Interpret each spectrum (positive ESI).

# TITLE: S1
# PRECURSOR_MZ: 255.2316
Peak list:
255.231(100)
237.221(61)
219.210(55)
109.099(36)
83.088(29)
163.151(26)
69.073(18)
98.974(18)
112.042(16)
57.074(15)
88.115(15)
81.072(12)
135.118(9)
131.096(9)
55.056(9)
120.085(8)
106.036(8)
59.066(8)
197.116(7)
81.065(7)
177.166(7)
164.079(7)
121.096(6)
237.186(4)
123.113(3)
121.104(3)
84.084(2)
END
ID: Ion C16H31O2+, likely [M+H]+ of C16H30O2; structure open. Observed at 76 s.

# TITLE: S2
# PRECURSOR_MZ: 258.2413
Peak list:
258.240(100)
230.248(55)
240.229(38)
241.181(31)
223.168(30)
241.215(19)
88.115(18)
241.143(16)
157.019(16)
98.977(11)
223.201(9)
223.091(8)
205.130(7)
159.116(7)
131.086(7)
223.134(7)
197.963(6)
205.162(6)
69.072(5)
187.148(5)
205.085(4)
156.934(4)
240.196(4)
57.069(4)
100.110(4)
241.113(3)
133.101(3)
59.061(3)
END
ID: Ion C15H32NO2+, likely [M+H]+ of C15H31NO2; structure open. Observed at 76 s.

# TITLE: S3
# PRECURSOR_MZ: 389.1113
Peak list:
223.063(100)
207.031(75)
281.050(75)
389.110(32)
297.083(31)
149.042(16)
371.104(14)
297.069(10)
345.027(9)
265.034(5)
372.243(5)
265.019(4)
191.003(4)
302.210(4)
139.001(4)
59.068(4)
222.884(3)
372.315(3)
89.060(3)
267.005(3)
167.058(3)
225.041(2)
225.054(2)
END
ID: Reads as siloxane background ion. Observed at 76 s.

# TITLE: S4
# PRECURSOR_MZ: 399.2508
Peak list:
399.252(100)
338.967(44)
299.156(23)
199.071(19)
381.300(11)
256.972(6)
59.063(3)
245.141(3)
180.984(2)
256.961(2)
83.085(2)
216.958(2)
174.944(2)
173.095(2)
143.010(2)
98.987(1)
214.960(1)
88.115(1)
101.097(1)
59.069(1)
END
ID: Ion formula probably C18H40O7P+. A better scan would help confirm this. Observed at 76 s.

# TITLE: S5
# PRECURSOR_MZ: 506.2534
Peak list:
489.226(100) [C30H33O6+]
105.070(19) [C8H9+]
506.256(16) [C30H36NO6+ (precursor)]
249.111(16) [C14H17O4+]
369.170(13) [C22H25O5+]
119.049(5) [C8H7O+]
383.142(5)
293.095(3)
121.065(2)
END
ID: Ion formula probably C30H36NO6+. Observed at 84 s.

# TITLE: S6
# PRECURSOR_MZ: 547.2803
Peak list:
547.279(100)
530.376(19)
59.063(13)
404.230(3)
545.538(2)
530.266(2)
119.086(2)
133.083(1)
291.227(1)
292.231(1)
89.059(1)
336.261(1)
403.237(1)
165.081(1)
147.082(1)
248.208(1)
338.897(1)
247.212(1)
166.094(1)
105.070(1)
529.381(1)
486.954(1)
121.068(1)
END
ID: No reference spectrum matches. Formula: undetermined. By mass alone: 119.086 C9H11+, 89.059 C4H9O2+. Observed at 85 s.

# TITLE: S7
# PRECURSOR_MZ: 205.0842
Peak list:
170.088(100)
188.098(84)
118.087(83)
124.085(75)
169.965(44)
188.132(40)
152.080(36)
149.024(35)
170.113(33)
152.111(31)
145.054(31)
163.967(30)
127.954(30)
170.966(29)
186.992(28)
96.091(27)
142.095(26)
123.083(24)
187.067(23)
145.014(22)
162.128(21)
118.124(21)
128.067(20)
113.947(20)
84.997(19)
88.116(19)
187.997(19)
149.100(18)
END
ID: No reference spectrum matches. Formula: undetermined. By mass alone: 118.087 C5H12NO2+. Observed at 92 s.

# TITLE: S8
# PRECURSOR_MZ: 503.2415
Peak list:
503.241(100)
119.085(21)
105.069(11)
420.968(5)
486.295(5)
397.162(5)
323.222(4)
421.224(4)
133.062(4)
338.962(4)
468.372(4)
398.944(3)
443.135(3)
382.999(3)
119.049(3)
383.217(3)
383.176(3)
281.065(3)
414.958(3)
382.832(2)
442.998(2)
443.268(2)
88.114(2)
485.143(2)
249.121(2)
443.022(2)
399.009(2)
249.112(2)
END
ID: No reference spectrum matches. Formula candidates: C27H36KN4O3+ (55% of fragment height). Top candidate: [M+K]+ of C27H36N4O3. Assuming C27H36KN4O3+: assigned ions: 397.162 C19H26KN4O3+, 383.217 C20H32KN4O+, 383.176 C25H28KO+, 281.065 C14H9N4O3+, 249.121 C13H17N2O3+, 119.085 C9H11+, 119.049 C8H7O+, 105.069 C8H9+. Observed at 97 s.

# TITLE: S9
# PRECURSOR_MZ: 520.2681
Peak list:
503.242(100) [C31H35O6+]
520.271(18) [C31H38NO6+ (precursor)]
119.085(11) [C9H11+]
105.071(10) [C8H9+]
249.111(9) [C14H17O4+]
383.186(8) [C23H27O5+]
369.172(4)
503.307(3)
397.168(3)
133.064(2)
END
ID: Ion formula probably C31H38NO6+. Observed at 102 s.

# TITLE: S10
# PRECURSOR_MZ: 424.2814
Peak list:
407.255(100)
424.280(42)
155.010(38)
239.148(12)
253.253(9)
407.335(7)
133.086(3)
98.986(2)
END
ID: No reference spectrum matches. Formula candidates: C20H43NO6P+ (83% of fragment height). Assuming C20H43NO6P+: fragments: 407.255 C20H40O6P+, 253.253 C17H33O+, 155.010 C3H8O5P+. Losses from the precursor: NH3 to 407.255. Observed at 104 s.

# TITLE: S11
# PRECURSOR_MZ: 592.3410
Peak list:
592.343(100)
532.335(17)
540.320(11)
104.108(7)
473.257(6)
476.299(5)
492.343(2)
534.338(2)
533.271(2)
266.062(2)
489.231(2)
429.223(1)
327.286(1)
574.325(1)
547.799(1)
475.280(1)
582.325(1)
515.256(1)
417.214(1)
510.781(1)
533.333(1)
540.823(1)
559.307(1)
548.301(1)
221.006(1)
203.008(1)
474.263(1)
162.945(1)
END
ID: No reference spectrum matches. Formula: undetermined. Losses from the precursor: C3H9N to 533.271. By mass alone: 104.108 C5H14NO+. Commonly read as 104.108 (choline), though other structures fit. Observed at 117 s.

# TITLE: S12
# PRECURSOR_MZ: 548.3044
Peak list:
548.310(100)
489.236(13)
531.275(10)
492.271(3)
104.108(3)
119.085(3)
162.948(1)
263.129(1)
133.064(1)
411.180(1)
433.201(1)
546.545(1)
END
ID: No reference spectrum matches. Formula: undetermined. By mass alone: 119.085 C9H11+, 104.108 C5H14NO+. Commonly read as 104.108 (choline), though other structures fit. Observed at 120 s.

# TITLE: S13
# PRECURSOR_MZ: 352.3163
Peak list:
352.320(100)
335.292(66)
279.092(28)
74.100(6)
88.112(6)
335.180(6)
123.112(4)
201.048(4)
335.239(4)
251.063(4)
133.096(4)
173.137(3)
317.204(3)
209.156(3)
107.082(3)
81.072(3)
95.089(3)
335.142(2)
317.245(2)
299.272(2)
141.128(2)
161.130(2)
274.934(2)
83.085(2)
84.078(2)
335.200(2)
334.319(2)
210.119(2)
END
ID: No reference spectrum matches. Formula: undetermined. Losses from the precursor: NH3 to 335.292. By mass alone: 133.096 C5H13N2O2+, 88.112 C5H14N+. Observed at 125 s.

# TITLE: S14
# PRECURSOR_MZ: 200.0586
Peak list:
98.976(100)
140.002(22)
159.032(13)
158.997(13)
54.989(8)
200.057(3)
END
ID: Reads as calcium adduct ion (CaC7H14NO3+). Observed at 130 s.

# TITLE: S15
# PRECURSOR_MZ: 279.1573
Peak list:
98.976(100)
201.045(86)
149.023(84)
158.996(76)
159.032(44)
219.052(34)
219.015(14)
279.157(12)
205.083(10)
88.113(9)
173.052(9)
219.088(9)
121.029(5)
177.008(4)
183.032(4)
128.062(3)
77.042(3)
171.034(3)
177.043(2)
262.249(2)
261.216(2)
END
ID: Reads as calcium adduct ion (CaC10H27N2O4+). Observed at 131 s.

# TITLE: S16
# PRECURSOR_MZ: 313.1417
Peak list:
149.024(100) [C8H5O3+]
91.055(71) [C7H7+]
313.142(52) [C19H21O4+ (precursor)]
205.084(20)
296.228(15)
278.219(14)
296.192(11)
295.194(9)
295.234(6)
59.064(6)
253.083(6)
296.167(5)
121.031(5)
277.226(3)
239.074(3)
133.100(3)
83.086(2)
END
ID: Likely Benzyl butyl phthalate, CCCCOC(=O)c1ccccc1C(=O)OCc1ccccc1 or a close isomer (C19H20O4, [M+H]+). Class: Benzene and substituted derivatives. A better scan would help confirm this. Observed at 131 s.
Ranked candidates for C19H20O4 [M+H]+: 81% Benzyl butyl phthalate, CCCCOC(=O)c1ccccc1C(=O)OCc1ccccc1 | 19% something else

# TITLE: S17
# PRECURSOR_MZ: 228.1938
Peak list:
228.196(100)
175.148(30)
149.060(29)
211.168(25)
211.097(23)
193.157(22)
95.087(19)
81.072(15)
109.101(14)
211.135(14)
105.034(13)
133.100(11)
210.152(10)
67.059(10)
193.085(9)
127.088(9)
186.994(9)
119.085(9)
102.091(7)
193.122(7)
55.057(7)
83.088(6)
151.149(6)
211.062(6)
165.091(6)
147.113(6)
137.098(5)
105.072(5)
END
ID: Ion formula C13H26NO2+; adduct and structure open. A better scan would help confirm this. Observed at 133 s.

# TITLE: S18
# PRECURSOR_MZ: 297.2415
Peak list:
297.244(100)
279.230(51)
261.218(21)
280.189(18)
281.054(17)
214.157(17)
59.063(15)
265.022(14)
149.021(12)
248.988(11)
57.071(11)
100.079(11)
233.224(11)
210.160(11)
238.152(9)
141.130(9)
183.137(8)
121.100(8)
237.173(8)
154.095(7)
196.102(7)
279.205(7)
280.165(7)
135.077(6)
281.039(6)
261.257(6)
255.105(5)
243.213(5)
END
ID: Ion formula C18H33O3+; adduct and structure open. Observed at 136 s.

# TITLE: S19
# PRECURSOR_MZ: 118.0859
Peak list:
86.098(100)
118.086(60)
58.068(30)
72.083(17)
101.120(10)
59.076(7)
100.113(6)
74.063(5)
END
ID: Ion formula probably C5H12NO2+. This spectrum alone may not be enough to confirm it. Observed at 138 s.

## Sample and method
Material: standard lipid mix
Run type: standard
Study: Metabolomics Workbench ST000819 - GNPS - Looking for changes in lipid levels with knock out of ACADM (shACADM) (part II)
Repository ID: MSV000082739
